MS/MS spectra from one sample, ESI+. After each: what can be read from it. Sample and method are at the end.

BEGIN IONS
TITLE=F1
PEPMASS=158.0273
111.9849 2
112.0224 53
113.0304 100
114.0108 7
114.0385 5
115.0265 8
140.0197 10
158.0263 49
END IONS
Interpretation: Likely Cc1ncsc1CC(=O)O (C6H7NO2S, [M+H]+). Retention time: 0.6 min.
Assigned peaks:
158.0263 = C6H8NO2S+ (precursor)
114.0385 = C5H8NS+ (CO2 lost)
112.0224 = C5H6NS+ (CH2O2 lost)
Candidates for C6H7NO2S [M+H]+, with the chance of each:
Cc1ncsc1CC(=O)O (0.74)
none of these (0.26)

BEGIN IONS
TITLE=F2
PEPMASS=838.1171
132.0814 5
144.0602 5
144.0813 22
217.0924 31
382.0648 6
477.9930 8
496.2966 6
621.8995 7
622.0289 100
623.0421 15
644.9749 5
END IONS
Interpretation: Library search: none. No formula scored well. By mass alone: 144.0813 C10H10N+, 132.0814 C9H10N+. Retention time: 1.6 min.

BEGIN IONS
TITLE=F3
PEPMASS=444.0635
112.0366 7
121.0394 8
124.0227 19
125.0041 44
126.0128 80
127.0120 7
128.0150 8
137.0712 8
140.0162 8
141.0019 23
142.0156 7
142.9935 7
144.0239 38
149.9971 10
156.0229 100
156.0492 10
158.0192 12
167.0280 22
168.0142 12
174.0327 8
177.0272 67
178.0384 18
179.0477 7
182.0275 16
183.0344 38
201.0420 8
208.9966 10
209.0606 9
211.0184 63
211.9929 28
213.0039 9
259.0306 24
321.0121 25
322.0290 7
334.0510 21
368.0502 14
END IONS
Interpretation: Tentative composition C15H18N5O7S2+. Likely class: Lactams. Retention time: 2.6 min.
Assigned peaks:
368.0502 = C13H14N5O4S2+ (C2H4O3 lost)
158.0192 = C4H4N3O4+
156.0492 = C3H10NO6+
156.0229 = C5H6N3OS+
141.0019 = C2H5O7+
140.0162 = C6H6NOS+
137.0712 = C7H9N2O+
126.0128 = C4H4N3S+
121.0394 = C6H5N2O+
Candidates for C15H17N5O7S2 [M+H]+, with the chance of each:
CON=C(C(=O)NC1C(=O)N2C(C(=O)O)=C(S(C)(=O)=O)CCC12)c1csc(N)n1 (0.07)
COCC1=CS(=O)C2C(NC(=O)C(=NOC)c3csc(N)n3)C(=O)N2C1C(=O)O (in silico) (0.04)
COCC1=C(C(=O)O)N2C(=O)C(NC(=O)C(=NOC)c3csc(N)n3)C2SC1O (0.03)
none of these (0.86)

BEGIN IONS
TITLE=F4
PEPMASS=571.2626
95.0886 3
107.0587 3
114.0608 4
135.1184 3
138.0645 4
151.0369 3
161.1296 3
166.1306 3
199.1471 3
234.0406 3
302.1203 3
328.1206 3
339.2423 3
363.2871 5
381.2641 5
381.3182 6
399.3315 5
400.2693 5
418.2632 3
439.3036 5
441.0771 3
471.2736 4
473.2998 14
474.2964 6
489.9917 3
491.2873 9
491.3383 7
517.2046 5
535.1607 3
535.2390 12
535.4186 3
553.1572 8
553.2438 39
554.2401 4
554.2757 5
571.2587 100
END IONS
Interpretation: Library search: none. No formula scored well. Losses from the precursor: NH3 to 554.2401, 2 H2O to 535.2390. Retention time: 4.4 min.

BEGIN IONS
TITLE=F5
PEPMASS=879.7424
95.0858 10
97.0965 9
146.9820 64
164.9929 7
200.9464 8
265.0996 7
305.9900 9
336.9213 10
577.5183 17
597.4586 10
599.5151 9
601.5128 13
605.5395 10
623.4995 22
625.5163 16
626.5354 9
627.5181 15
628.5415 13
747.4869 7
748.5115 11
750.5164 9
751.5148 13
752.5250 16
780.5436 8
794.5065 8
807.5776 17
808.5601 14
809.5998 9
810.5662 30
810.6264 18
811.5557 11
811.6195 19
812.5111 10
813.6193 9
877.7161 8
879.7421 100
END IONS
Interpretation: Tentative composition C55H100NaO6+. Another ion of the same compound would help confirm this. Some main peaks are unassigned, so the spectrum may be mixed. Retention time: 9.2 min.

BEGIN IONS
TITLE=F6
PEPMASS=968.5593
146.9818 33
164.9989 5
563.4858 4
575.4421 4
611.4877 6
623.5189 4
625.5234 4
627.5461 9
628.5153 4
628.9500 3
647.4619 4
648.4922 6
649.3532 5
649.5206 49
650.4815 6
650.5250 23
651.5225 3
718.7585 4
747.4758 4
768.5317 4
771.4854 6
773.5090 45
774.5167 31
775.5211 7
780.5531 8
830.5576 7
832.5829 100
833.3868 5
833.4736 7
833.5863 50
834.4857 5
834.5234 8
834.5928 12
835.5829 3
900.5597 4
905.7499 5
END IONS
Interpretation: Tentative composition C49H88KNO13P+. Another ion of the same compound would help confirm this. Retention time: 9.3 min.

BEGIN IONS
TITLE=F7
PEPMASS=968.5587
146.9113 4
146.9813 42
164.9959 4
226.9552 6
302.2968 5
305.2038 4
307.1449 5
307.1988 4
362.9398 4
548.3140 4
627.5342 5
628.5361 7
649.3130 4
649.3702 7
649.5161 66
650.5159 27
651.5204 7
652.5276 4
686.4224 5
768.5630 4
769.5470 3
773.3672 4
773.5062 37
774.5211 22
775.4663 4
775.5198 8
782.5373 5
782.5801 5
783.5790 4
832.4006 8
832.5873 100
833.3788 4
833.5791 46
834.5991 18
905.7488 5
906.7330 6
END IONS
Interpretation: Tentative composition C49H88KNO13P+. Another ion of the same compound would help confirm this. Retention time: 9.9 min.

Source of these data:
Source given for the study: animalia
Acquired on: maXis
Preparation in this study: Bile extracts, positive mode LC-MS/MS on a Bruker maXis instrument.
Material: bile
Method: positive mode LC-MS/MS, maXis
Title: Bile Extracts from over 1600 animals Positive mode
Keywords: Bile Acids, Animals, Bile Salts
